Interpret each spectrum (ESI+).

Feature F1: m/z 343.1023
81.0341(6) (C5H5O+)
85.0290(4)
89.0602(13) (C4H9O2+)
133.0860(9)
140.0468(7)
155.0704(5) (C8H11O3+ (loss of C7H8O6))
181.0495(100) (C9H9O4+ (loss of C6H10O5))
182.0529(12)
325.0919(8) (C15H17O8+ (loss of H2O))
327.2005(5)
Call: [M+H-H2O]+ of C15H20O10; a weak lead is COc1cc(C(=O)OCC2OC(O)C(O)C(O)C2O)cc(OC)c1O or something close to it. Retention time: 2.1 min.
Chance of each structure for C15H20O10 [M+H-H2O]+: COc1cc(C(=O)OCC2OC(O)C(O)C(O)C2O)cc(OC)c1O: 0.38; Benzoic acid + 1O, 2MeO, O-Hex, COc1cc(C(=O)OC2OC(CO)C(O)C(O)C2O)cc(OC)c1O: 0.09; not listed: 0.53

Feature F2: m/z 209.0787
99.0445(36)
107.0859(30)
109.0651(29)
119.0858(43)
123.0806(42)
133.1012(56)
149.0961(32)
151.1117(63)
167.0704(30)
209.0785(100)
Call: By mass alone: 123.0806 C8H11O+, 109.0651 C7H9O+, 107.0859 C8H11+, 99.0445 C5H7O2+. Retention time: 2.1 min.

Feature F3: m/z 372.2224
86.0970(6)
87.0446(100) (C4H7O2+)
88.0480(6)
89.0603(18) (C4H9O2+)
101.0602(7) (C5H9O2+)
123.0443(7) (C7H7O2+)
133.0860(11)
145.0858(5) (C7H13O3+)
222.1124(14)
355.1967(7) (C15H31O9+ (loss of NH3))
Call: Likely formula C15H30O9 ([M+NH4]+, ion C15H34NO9+). Class: Carboxylic acids and derivatives. This scan alone may not settle the call. Retention time: 2.1 min.
Chance of each structure for C15H30O9 [M+NH4]+: O=C(O)CCOCCOCCOCCOCCOCCOCCO: 0.35; COC(=O)COCCOCCOCCOCCOCCOCCO: 0.07; not listed: 0.58

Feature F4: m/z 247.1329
85.0402(100)
95.0496(46) (C6H7O+ (loss of C9H12O2))
119.0857(31) (C9H11+ (loss of C6H8O3))
123.0807(51) (C8H11O+ (loss of C7H8O2))
131.0856(36) (C10H11+ (loss of C5H8O3))
145.1013(34) (C11H13+ (loss of C4H6O3))
159.0805(50) (C11H11O+ (loss of C4H8O2))
199.1118(78) (C14H15O+ (loss of CH4O2))
211.1121(32) (C15H15O+ (loss of 2 H2O))
247.1327(77) (C15H19O3+ precursor)
Call: Ion formula C15H19O3+; adduct and structure open. Retention time: 2.1 min.

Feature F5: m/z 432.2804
87.0446(5) (C4H7O2+)
89.0602(100) (C4H9O2+)
90.0635(5)
133.0860(71)
134.0894(5)
177.1120(20) (C8H17O4+)
178.1154(2)
221.1382(4) (C10H21O5+)
415.2534(20) (C18H39O10+ (loss of NH3))
416.2569(5)
Call: [M+NH4]+ of C18H38O10, probably Nonaethylene glycol, OCCOCCOCCOCCOCCOCCOCCOCCOCCO. Class: Organooxygen compounds. Retention time: 2.1 min.
Chance of each structure for C18H38O10 [M+NH4]+: Nonaethylene glycol, OCCOCCOCCOCCOCCOCCOCCOCCOCCO: 0.88; not listed: 0.12

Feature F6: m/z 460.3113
87.0446(6) (C4H7O2+)
89.0602(100) (C4H9O2+)
133.0860(93)
134.0894(7)
177.1122(30) (C8H17O4+)
221.1383(6) (C10H21O5+)
265.1430(18)
415.2536(40) (C18H39O10+ (loss of C2H7N))
416.2571(10)
460.3116(14) (C20H46NO10+ precursor)
Call: Tentatively PEG-10EO, CCOCCOCCOCCOCCOCCOCCOCCOCCOCCO (C20H42O10, [M+NH4]+). Class: Organooxygen compounds. Retention time: 2.2 min.
Chance of each structure for C20H42O10 [M+NH4]+: PEG-10EO, CCOCCOCCOCCOCCOCCOCCOCCOCCOCCO: 0.54; not listed: 0.46

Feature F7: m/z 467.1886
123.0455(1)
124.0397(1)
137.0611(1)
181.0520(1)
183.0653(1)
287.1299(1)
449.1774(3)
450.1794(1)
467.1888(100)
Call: Ion formula C21H32NaO10+; adduct and structure open. This scan alone may not settle the call. Retention time: 2.2 min.

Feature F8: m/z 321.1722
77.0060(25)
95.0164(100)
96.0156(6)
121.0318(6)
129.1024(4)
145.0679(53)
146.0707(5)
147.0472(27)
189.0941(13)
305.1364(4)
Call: Formula candidates: C15H29O5S+ (score 0.11, explains 69%). Retention time: 2.2 min.

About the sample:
Listed for the study as a whole: Homo sapiens, environmental samples
Acquired on: Orbitrap (Q-Exactive)
Preparation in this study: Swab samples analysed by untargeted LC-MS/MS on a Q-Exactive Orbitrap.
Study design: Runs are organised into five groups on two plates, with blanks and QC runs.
Material: swab
MassIVE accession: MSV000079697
